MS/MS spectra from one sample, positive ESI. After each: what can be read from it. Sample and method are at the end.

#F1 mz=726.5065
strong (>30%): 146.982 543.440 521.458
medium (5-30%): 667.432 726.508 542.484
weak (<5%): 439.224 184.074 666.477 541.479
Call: Ion C38H74NNaO8P+, likely [M+Na]+ of C38H74NO8P; structure open. (p = 0.87). Eluted at 16.5 min.
Assigned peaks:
  726.508 C38H74NNaO8P+ (precursor)
  667.432 C35H65NaO8P+
  543.440 C33H60NaO4+
  521.458 C33H61O4+
  146.982 C2H5NaO4P+

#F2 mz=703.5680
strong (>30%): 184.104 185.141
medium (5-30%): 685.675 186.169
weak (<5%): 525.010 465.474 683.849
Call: Ion formula probably C47H75O4+. A better scan would help confirm this. Some main peaks are unassigned, so the spectrum may be mixed. Eluted at 16.5 min.

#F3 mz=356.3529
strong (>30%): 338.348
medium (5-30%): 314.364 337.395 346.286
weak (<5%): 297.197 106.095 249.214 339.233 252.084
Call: Ion formula probably C22H46NO2+. Some main peaks are unassigned, so the spectrum may be mixed. Eluted at 16.6 min.

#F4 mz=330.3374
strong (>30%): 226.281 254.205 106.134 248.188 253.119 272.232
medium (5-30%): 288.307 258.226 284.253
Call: Ion formula probably C20H44NO2+. Some main peaks are unassigned, so the spectrum may be mixed. Eluted at 16.6 min.

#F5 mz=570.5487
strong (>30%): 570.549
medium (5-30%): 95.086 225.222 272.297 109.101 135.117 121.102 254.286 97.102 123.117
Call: Ion formula probably C35H72NO4+. A better scan would help confirm this. (p = 0.70). Eluted at 16.6 min.
Assigned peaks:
  570.549 C35H72NO4+ (precursor)
  254.286 C17H36N+
  225.222 C15H29O+
  135.117 C10H15+
  123.117 C9H15+
  121.102 C9H13+
  109.101 C8H13+
  97.102 C7H13+
  95.086 C7H11+

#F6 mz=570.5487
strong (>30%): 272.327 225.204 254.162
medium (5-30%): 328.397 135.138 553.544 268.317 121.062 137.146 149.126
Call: Ion formula probably C35H72NO4+. A better scan would help confirm this. Some main peaks are unassigned, so the spectrum may be mixed. Eluted at 16.6 min.

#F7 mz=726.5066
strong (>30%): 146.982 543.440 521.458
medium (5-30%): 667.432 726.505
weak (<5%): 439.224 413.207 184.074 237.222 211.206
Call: Ion C38H74NNaO8P+, likely [M+Na]+ of C38H74NO8P; structure open. (p = 0.87). Eluted at 16.7 min.
Assigned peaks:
  726.505 C38H74NNaO8P+ (precursor)
  667.432 C35H65NaO8P+
  543.440 C33H60NaO4+
  521.458 C33H61O4+
  146.982 C2H5NaO4P+

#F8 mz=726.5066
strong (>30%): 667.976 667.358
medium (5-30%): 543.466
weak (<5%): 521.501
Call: Ion formula probably C38H74NNaO8P+. A better scan would help confirm this. Some main peaks are unassigned, so the spectrum may be mixed. Eluted at 16.7 min.

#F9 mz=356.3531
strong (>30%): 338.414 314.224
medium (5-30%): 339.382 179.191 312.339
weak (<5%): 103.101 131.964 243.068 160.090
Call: Ion formula C22H46NO2+; adduct and structure open. Some main peaks are unassigned, so the spectrum may be mixed. Eluted at 16.7 min.

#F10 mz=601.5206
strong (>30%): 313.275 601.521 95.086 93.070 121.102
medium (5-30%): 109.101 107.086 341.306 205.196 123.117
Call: Ion formula probably C39H69O4+. Eluted at 16.7 min.
Assigned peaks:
  601.521 C39H69O4+ (precursor)
  341.306 C21H41O3+
  313.275 C19H37O3+
  205.196 C15H25+
  123.117 C9H15+
  121.102 C9H13+
  109.101 C8H13+
  107.086 C8H11+
  95.086 C7H11+
  93.070 C7H9+

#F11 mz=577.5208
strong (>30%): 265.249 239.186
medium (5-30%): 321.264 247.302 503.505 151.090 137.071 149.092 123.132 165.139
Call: Ion formula probably C37H69O4+. A better scan would help confirm this. Some main peaks are unassigned, so the spectrum may be mixed. Eluted at 16.8 min.

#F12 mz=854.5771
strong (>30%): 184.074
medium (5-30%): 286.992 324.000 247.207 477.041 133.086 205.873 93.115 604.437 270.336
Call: Ion formula probably C43H85NO13P+. (p = 0.58). Eluted at 16.9 min.
Assigned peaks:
  604.437 C32H63NO7P+
  247.207 C17H27O+
  184.074 C5H15NO4P+
  133.086 C6H13O3+

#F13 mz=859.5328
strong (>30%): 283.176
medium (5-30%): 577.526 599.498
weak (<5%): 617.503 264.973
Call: Ion C43H81NaO13P+, likely [M+Na]+ of C43H81O13P; structure open. A better scan would help confirm this. (p = 0.76). Eluted at 16.9 min.
Assigned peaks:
  283.176 C12H27O7+

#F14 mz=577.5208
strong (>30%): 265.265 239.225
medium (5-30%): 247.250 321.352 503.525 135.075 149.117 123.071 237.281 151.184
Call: Ion formula C37H69O4+; adduct and structure open. A better scan would help confirm this. Some main peaks are unassigned, so the spectrum may be mixed. Eluted at 16.9 min.

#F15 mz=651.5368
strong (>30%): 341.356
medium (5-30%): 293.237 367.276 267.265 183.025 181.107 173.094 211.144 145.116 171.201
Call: Ion formula probably C43H71O4+. Some main peaks are unassigned, so the spectrum may be mixed. Eluted at 16.9 min.

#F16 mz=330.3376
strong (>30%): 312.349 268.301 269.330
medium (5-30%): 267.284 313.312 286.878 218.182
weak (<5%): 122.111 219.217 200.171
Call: Ion formula C20H44NO2+; adduct and structure open. Eluted at 16.9 min.

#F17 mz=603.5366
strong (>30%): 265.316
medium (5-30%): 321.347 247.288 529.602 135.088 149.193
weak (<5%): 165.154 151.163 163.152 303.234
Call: Ion formula C39H71O4+; adduct and structure open. A better scan would help confirm this. Some main peaks are unassigned, so the spectrum may be mixed. Eluted at 17.0 min.

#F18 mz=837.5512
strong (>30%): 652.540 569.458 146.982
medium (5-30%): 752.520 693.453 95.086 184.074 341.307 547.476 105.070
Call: Ion formula probably C46H79NO10P+. What was isolated is the M+1 isotope of that ion. Eluted at 17.0 min.

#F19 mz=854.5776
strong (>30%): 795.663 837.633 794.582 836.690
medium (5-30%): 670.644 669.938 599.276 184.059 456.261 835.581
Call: Ion formula probably C43H85NO13P+. A better scan would help confirm this. Eluted at 17.0 min.

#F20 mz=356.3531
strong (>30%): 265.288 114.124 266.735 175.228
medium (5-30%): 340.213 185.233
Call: Ion formula C22H46NO2+; adduct and structure open. Eluted at 17.0 min.

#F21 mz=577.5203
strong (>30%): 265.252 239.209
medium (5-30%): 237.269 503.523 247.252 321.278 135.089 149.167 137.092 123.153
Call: Ion formula probably C37H69O4+. A better scan would help confirm this. Eluted at 17.1 min.

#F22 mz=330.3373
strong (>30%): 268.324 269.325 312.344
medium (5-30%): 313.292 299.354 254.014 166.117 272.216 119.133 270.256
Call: Ion formula C20H44NO2+; adduct and structure open. A better scan would help confirm this. Some main peaks are unassigned, so the spectrum may be mixed. Eluted at 17.1 min.

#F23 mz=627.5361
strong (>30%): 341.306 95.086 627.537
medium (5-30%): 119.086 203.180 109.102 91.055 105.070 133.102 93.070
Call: Ion formula probably C41H71O4+. Eluted at 17.1 min.
Assigned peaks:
  627.537 C41H71O4+ (precursor)
  341.306 C21H41O3+
  203.180 C15H23+
  133.102 C10H13+
  119.086 C9H11+
  109.102 C8H13+
  105.070 C8H9+
  95.086 C7H11+
  93.070 C7H9+
  91.055 C7H7+

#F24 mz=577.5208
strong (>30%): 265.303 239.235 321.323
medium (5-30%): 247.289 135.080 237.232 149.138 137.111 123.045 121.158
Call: Ion formula probably C37H69O4+. Some main peaks are unassigned, so the spectrum may be mixed. Eluted at 17.2 min.

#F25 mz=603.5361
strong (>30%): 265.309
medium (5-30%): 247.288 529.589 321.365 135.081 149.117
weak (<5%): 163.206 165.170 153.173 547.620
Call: Ion formula C39H71O4+; adduct and structure open. A better scan would help confirm this. Some main peaks are unassigned, so the spectrum may be mixed. Eluted at 17.2 min.

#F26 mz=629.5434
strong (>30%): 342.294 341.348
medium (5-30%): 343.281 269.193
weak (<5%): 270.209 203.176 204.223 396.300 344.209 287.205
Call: Ion formula probably C41H71O4+. What was isolated is the M+2 isotope of that ion. Eluted at 17.3 min.

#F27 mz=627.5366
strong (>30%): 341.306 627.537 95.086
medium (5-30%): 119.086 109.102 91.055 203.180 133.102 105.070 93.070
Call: Ion formula probably C41H71O4+. Eluted at 17.3 min.
Assigned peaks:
  627.537 C41H71O4+ (precursor)
  341.306 C21H41O3+
  203.180 C15H23+
  133.102 C10H13+
  119.086 C9H11+
  109.102 C8H13+
  105.070 C8H9+
  95.086 C7H11+
  93.070 C7H9+
  91.055 C7H7+

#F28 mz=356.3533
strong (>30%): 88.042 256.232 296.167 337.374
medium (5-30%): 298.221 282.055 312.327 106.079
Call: Ion formula probably C22H46NO2+. Some main peaks are unassigned, so the spectrum may be mixed. Eluted at 17.3 min.

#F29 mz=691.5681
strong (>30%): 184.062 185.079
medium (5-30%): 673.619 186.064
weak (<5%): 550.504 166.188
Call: Ion formula probably C38H78N2O6P+. What was isolated is the M+2 isotope of that ion. (p = 0.59). Eluted at 17.3 min.

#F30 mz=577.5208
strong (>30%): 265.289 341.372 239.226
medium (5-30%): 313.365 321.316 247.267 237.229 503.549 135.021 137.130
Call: Ion formula probably C37H69O4+. Some main peaks are unassigned, so the spectrum may be mixed. Eluted at 17.4 min.

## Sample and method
Source: Homo sapiens
Mass spectrometer: LTQ Orbitrap Velos
Time: 48 h
Strain: HEK293T
Material: cells
Study: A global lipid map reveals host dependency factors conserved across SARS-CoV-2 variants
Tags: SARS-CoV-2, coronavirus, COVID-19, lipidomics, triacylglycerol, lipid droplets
